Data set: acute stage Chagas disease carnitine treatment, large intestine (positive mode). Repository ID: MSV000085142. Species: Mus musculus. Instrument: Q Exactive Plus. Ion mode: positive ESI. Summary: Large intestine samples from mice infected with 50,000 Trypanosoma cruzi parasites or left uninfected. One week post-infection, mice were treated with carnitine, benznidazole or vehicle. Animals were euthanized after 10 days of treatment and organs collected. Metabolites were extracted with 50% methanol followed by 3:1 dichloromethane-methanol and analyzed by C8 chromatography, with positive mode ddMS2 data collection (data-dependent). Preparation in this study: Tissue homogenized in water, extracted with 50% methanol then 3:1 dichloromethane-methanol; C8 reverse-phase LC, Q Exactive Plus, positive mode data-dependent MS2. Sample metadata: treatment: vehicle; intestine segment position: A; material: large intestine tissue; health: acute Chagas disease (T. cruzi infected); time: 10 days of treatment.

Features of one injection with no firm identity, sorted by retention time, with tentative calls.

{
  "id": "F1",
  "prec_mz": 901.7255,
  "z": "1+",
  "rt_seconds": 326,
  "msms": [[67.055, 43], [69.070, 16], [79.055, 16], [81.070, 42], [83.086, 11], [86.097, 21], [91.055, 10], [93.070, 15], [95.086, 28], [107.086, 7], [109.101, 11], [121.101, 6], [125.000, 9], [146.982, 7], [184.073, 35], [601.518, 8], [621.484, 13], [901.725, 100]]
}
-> By mass alone: 121.101 C9H13+, 109.101 C8H13+, 107.086 C8H11+, 95.086 C7H11+, 93.070 C7H9+, 91.055 C7H7+, 86.097 C5H12N+, 83.086 C6H11+, 81.070 C6H9+, 79.055 C6H7+, 69.070 C5H9+, 67.055 C5H7+. Often a marker: 91.055 (benzyl or tropylium); isomers are possible. No confident formula. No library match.

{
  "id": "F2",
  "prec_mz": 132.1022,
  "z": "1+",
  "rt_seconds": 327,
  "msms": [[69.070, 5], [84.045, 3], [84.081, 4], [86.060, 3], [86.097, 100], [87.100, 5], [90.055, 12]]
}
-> Tentatively Leucine, CC(C)CC(N)C(=O)O or a related isomer (C6H13NO2, [M+H]+).
Fragment ions: 90.055 C3H8NO2+ (C3H6 lost) | 86.097 C5H12N+ (CH2O2 lost) | 84.081 C5H10N+ (CH4O2 lost) | 69.070 C5H9+ (CH5NO2 lost)
Structure candidates for C6H13NO2 [M+H]+, most likely first: 0.64 Leucine, CC(C)CC(N)C(=O)O | 0.05 Isoleucine, CCC(C)C(N)C(=O)O | 0.31 not listed

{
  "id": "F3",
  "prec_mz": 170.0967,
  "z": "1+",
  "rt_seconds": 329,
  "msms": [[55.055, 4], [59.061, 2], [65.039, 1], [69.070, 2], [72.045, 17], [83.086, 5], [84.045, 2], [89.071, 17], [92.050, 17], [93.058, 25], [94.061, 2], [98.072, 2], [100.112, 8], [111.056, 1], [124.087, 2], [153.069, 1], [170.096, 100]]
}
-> Ion formula C12H12N+; adduct and structure open.

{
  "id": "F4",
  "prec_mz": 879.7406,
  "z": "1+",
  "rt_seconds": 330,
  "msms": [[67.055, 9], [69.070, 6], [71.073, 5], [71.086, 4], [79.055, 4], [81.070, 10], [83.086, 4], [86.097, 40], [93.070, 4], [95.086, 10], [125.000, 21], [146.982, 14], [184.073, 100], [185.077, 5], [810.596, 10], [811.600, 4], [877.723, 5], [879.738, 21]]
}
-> By mass alone: 95.086 C7H11+, 86.097 C5H12N+, 81.070 C6H9+, 69.070 C5H9+, 67.055 C5H7+. No confident formula. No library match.

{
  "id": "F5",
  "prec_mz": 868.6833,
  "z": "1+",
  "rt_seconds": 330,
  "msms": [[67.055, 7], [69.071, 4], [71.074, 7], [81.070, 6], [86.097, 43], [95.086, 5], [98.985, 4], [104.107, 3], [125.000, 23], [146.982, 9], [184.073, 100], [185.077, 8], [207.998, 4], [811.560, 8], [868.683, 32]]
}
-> Ion C50H95NO8P+, likely [M+H]+ of C50H94NO8P; structure open.
Fragment ions: 868.683 C50H95NO8P+ precursor | 184.073 C5H15NO4P+ | 125.000 C2H6O4P+ | 95.086 C7H11+ | 86.097 C5H12N+ | 81.070 C6H9+ | 69.071 C5H9+ | 67.055 C5H7+

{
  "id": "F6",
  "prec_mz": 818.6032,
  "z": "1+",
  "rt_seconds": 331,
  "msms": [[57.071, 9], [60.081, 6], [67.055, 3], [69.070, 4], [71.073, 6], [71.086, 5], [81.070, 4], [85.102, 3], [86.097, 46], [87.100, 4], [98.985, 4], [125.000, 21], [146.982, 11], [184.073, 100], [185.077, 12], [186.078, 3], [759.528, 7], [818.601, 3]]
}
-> Ion C48H85NO7P+, likely [M+H]+ of C48H84NO7P; structure open. Class: Glycerophospholipids.
Fragment ions: 818.601 C48H85NO7P+ precursor | 184.073 C5H15NO4P+ | 125.000 C2H6O4P+ | 98.985 H4O4P+ | 86.097 C5H12N+ | 71.086 C5H11+ | 60.081 C3H10N+ | 57.071 C4H9+

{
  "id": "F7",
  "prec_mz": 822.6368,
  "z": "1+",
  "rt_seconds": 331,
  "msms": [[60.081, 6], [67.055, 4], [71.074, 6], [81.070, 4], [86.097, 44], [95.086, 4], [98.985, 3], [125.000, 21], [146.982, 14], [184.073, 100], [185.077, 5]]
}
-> Probably PC O-40:5, C48H88NO7P, as [M+H]+.
Fragment ions: 184.073 C5H15NO4P+ | 125.000 C2H6O4P+ | 86.097 C5H12N+ | 81.070 C6H9+ | 67.055 C5H7+ | 60.081 C3H10N+

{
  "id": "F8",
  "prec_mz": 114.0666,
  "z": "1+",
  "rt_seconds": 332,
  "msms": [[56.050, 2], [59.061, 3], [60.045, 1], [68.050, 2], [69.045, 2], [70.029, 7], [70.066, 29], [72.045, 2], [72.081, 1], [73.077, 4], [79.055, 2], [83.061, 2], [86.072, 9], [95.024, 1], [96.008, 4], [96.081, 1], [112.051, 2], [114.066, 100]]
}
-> Ion formula C4H8N3O+; adduct and structure open.

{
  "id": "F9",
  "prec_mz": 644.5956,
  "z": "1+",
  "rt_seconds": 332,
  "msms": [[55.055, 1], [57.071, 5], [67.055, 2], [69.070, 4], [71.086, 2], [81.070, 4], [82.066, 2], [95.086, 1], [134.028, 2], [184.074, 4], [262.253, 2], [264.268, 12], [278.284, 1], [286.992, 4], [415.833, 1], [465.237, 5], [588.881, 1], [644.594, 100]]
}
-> By mass alone: 95.086 C7H11+, 82.066 C5H8N+, 81.070 C6H9+, 71.086 C5H11+, 69.070 C5H9+, 67.055 C5H7+, 57.071 C4H9+, 55.055 C4H7+. No confident formula. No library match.

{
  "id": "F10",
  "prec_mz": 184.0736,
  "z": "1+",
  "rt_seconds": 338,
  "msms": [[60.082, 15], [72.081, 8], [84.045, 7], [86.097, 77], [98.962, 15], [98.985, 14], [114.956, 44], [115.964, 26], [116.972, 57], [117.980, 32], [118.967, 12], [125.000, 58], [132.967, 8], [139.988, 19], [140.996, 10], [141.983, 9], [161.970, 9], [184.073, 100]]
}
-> Ion formula C5H15NO4P+; adduct and structure open. Possibly formed in the source.

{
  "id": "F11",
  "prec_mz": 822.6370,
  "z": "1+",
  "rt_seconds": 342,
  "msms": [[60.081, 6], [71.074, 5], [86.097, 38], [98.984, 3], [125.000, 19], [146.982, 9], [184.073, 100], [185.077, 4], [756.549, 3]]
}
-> Probably PC O-40:5, C48H88NO7P, as [M+H]+.
Fragment ions: 184.073 C5H15NO4P+ | 125.000 C2H6O4P+ | 86.097 C5H12N+ | 60.081 C3H10N+

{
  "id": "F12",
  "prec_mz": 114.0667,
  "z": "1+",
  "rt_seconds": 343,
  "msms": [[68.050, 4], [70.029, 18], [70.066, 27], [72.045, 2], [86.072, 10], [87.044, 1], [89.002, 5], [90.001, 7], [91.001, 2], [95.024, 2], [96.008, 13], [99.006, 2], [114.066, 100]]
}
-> Ion formula C4H8N3O+; adduct and structure open.

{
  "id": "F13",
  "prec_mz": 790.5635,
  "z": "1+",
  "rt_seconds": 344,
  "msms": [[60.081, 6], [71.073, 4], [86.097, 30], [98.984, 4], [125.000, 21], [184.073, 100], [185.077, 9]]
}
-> A weak lead: PC 34:2;O2, C42H80NO10P, [M+H]+.
Fragment ions: 184.073 C5H15NO4P+ | 125.000 C2H6O4P+ | 86.097 C5H12N+ | 60.081 C3H10N+

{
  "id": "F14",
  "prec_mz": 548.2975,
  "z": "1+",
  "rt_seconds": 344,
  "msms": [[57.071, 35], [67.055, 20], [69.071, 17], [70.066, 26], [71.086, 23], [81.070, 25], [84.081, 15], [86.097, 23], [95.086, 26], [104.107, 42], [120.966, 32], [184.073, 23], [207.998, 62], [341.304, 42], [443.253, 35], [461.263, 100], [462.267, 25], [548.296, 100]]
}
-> Ion formula C24H48NNaO9P+; adduct and structure open. Class: Glycerophospholipids.
Fragment ions: 548.296 C24H48NNaO9P+ precursor | 443.253 C21H41NaO6P+ | 341.304 C21H41O3+ | 207.998 C3H8NNaO6P+ | 104.107 C5H14NO+ | 95.086 C7H11+ | 86.097 C5H12N+ | 84.081 C5H10N+ | 81.070 C6H9+ | 71.086 C5H11+ | 70.066 C4H8N+ | 69.071 C5H9+ | 67.055 C5H7+ | 57.071 C4H9+

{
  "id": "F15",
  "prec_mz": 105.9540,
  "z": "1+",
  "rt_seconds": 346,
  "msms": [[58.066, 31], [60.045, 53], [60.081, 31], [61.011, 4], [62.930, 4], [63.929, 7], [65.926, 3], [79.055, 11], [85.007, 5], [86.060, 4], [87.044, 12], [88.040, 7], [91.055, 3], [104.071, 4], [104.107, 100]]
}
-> No confident formula. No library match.

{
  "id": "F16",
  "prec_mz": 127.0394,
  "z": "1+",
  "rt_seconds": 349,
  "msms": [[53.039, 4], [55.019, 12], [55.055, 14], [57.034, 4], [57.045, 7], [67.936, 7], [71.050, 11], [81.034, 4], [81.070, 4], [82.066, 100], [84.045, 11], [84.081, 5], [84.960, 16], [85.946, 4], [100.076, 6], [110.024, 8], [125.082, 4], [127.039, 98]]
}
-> Tentative composition C6H7O3+. A better scan would help confirm this.

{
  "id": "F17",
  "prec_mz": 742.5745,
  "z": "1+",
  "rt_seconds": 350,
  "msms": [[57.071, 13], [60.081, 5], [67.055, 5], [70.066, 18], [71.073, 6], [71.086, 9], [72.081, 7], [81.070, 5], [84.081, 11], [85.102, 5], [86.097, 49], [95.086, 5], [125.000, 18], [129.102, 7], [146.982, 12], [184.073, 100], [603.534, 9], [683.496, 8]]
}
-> Tentative composition C40H82NNaO7P+. Another ion of the same compound would help confirm this.
Fragment ions: 683.496 C37H73NaO7P+ (C3H9N lost) | 146.982 C2H5NaO4P+ | 95.086 C7H11+ | 86.097 C5H12N+ | 85.102 C6H13+ | 84.081 C5H10N+ | 81.070 C6H9+ | 72.081 C4H10N+ | 71.086 C5H11+ | 70.066 C4H8N+ | 67.055 C5H7+ | 60.081 C3H10N+ | 57.071 C4H9+

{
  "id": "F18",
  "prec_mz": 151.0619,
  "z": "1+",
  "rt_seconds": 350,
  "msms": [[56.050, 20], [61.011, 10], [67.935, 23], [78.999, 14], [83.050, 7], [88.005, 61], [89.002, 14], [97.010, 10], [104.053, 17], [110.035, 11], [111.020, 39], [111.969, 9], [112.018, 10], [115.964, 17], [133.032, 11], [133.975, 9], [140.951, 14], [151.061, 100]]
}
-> Tentative composition C6H7N4O+. A better scan would help confirm this.

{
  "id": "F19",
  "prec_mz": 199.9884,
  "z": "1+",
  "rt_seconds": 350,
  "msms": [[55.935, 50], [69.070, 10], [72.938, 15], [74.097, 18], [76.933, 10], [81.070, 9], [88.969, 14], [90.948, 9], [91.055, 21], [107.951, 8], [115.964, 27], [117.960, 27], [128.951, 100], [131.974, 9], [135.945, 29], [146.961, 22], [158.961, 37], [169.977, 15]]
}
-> Likely inorganic or metal-containing ion.

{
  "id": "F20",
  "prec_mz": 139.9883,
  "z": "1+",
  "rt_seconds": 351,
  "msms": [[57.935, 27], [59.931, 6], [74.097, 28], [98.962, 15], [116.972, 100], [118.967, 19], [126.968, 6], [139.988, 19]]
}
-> Likely inorganic or metal-containing ion.

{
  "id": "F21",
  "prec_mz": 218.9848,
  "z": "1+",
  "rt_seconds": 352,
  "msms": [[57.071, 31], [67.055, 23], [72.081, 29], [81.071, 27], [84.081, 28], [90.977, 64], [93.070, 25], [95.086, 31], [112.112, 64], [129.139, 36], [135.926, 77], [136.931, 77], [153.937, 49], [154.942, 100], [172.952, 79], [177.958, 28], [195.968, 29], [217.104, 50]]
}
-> Likely inorganic or metal-containing ion. A better scan would help confirm this.

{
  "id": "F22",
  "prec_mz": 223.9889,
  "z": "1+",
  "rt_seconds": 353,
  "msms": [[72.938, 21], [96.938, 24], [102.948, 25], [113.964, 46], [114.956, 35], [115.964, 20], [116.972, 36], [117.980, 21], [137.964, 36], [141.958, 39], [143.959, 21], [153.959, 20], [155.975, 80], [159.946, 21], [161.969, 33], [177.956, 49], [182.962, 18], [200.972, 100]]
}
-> Likely inorganic or metal-containing ion.

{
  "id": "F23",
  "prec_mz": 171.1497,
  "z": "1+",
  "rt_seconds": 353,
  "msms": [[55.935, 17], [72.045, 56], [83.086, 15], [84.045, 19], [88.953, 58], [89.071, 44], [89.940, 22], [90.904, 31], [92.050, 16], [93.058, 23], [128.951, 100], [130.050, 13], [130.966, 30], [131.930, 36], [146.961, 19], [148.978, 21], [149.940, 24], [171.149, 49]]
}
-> Tentative composition C9H19N2O+. Some main peaks are unassigned, so the spectrum may be mixed.

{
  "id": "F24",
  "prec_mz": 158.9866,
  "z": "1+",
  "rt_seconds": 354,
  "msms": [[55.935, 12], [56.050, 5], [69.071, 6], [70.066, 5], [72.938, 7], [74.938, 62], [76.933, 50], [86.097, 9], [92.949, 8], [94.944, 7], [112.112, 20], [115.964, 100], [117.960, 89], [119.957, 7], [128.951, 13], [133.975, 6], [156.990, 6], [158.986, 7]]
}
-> Likely inorganic or metal-containing ion.

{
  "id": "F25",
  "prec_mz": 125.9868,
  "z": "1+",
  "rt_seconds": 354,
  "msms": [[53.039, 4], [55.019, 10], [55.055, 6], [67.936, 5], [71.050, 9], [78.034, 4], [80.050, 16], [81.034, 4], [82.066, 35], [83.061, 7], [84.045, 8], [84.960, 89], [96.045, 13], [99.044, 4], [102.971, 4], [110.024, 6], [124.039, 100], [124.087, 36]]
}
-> No confident formula. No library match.
